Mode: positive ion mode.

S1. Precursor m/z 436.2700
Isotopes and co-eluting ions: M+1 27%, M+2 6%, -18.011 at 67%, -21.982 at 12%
> 25 %: 135.081 [C9H11O+]	209.117 [C12H17O3+]
≤ 5 %: 89.913	309.853
What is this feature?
[M+NH4]+ of C24H34O6, probably CC(C)OCC(O)COc1ccc(C(C)(C)c2ccc(OCC(O)CO)cc2)cc1. Class: Benzene and substituted derivatives. This scan alone may not settle the call. Observed at 268 s. Energy setting: 30.
Ranked candidates for C24H34O6 [M+NH4]+: CC(C)OCC(O)COc1ccc(C(C)(C)c2ccc(OCC(O)CO)cc2)cc1: 73%; none of these: 27%

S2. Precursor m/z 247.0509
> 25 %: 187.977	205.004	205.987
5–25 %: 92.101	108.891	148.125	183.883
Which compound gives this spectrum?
Reads as inorganic or metal-containing ion. The spectrum may be mixed. Observed at 268 s. Energy setting: 30.

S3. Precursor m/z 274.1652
> 25 %: 100.004	101.060 [C5H9O2+ loss of C8H15NO3]	111.081 [C7H11O+ loss of C6H13NO4]	221.116	245.091
Best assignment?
The ion is C13H24NO5+. This scan alone may not settle the call. The spectrum may be mixed. Observed at 268 s. Energy setting: 30.

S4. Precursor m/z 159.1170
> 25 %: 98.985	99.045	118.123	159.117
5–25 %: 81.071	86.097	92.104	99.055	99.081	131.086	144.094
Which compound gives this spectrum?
Precursor loses C2H4 to 131.086, C6H6 to 81.071. Low-mass fragments fit 131.086 C10H11+, 81.071 C6H9+. No formula scored well. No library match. The spectrum may be mixed. Observed at 268 s. Energy setting: 30.

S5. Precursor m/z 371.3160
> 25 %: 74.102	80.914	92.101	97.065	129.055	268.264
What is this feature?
Best ion formula, uncertain: C22H43O4+. This scan alone may not settle the call. Much of the strong signal is not assigned to this ion. The spectrum may be mixed. Observed at 268 s. Energy setting: 30.

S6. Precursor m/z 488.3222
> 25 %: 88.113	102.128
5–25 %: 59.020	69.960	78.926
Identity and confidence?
Low-mass fragments fit 102.128 C6H16N+, 88.113 C5H14N+. Tentative formulas, best first: C25H46NO8+ 0.56. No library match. The spectrum may be mixed. Observed at 269 s. Energy setting: 30.

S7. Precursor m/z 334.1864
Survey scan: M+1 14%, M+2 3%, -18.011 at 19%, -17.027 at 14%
> 25 %: 76.091	92.103	97.065 [C6H9O+]	99.045 [C5H7O2+]	109.066 [C7H9O+]	127.835	131.070 [C6H11O3+]	197.138
Which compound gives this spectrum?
Likely formula C15H24O7 ([M+NH4]+, ion C15H28NO7+). This scan alone may not settle the call. Observed at 269 s. Energy setting: 30.

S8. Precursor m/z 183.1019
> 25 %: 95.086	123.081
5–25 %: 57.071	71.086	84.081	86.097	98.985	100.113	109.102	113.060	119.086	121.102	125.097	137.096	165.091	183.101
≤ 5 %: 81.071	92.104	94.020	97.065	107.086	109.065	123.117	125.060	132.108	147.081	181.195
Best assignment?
Precursor loses C2H4O2 to 123.081. Low-mass fragments fit 121.102 C9H13+, 119.086 C9H11+, 109.102 C8H13+, 95.086 C7H11+, 71.086 C5H11+, 57.071 C4H9+. No formula scored well. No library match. The spectrum may be mixed. Observed at 270 s. Energy setting: 30.

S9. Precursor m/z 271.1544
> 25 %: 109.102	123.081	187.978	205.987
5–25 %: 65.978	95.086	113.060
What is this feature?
Best ion formula, uncertain: C14H23O5+. Another ion of the same compound would help confirm this. Much of the strong signal is not assigned to this ion. The spectrum may be mixed. Observed at 270 s. Energy setting: 30.

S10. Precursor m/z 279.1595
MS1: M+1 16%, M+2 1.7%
> 25 %: 149.024 [C8H5O3+ loss of C8H18O]
5–25 %: 57.071 [C4H9+]
≤ 5 %: 71.086	92.101	92.106	98.976	113.926	123.081 [C8H11O+ loss of C8H12O3]	194.878	219.047
Best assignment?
Tentatively MEHP, CCCCC(CC)COC(=O)c1ccccc1C(=O)O (C16H22O4, [M+H]+). Class: Benzene and substituted derivatives. Observed at 270 s. Energy setting: 30.
Ranked candidates for C16H22O4 [M+H]+: MEHP, CCCCC(CC)COC(=O)c1ccccc1C(=O)O: 53%; Dibutyl phthalate, CCCCOC(=O)c1ccccc1C(=O)OCCCC: 8%; Octyl hydrogen phthalate, CCCCCCCCOC(=O)c1ccccc1C(=O)O: 6%; Diisobutyl phthalate, CC(C)COC(=O)c1ccccc1C(=O)OCC(C)C: 4%; none of these: 29%

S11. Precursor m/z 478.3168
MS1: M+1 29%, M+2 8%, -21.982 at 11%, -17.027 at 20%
> 25 %: 88.113	135.081 [C9H11O+]	209.117 [C12H17O3+]	251.164
5–25 %: 90.870	92.102	102.128	202.932
What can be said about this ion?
Best ion formula, uncertain: C27H44NO6+. Class: Benzene and substituted derivatives. Observed at 270 s. Energy setting: 30.

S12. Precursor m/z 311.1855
> 25 %: 52.968	69.071 [C5H9+]	83.086 [C6H11+]	83.092	92.102	95.086 [C7H11+]	97.065 [C6H9O+]	99.045 [C5H7O2+]	104.877	109.102 [C8H13+]	123.080 [C8H11O+ loss of C9H16O4]	155.898	190.966
Best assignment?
Best ion formula, uncertain: C17H27O5+. The spectrum may be mixed. Observed at 271 s. Energy setting: 30.

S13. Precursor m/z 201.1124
> 25 %: 71.033	80.026 [C5H4O+•]	91.919	92.101	95.086 [C7H11+ loss of C3H6O4]	97.065 [C6H9O+ loss of C4H8O3]	101.060 [C5H9O2+ loss of C5H8O2]	109.101 [C8H13+ loss of C2H4O4]	113.060 [C6H9O2+ loss of C4H8O2]	123.081 [C8H11O+ loss of C2H6O3]	137.096 [C9H13O+ loss of CH2O2 + H2O]	145.102	159.117
Identity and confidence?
Best ion formula, uncertain: C10H17O4+. The spectrum may be mixed. Observed at 271 s. Energy setting: 30.

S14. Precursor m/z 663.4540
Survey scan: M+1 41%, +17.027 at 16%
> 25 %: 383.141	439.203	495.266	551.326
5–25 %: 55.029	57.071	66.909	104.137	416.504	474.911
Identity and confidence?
The ion is C42H64O4P+. This scan alone may not settle the call. Observed at 272 s. Energy setting: 30.

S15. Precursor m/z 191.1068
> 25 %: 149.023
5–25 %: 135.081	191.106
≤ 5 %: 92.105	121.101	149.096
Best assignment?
The ion is C12H15O2+. Another ion of the same compound would help confirm this. Much of the strong signal is not assigned to this ion. The spectrum may be mixed. Observed at 272 s. Energy setting: 30.

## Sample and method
Organism: Homo sapiens
Instrument: Thermo Q Exactive Orbitrap
Extract: methanol
Material: melanoma cells
Strain: A375
Method: positive ion mode, C18 reversed phase
Sample: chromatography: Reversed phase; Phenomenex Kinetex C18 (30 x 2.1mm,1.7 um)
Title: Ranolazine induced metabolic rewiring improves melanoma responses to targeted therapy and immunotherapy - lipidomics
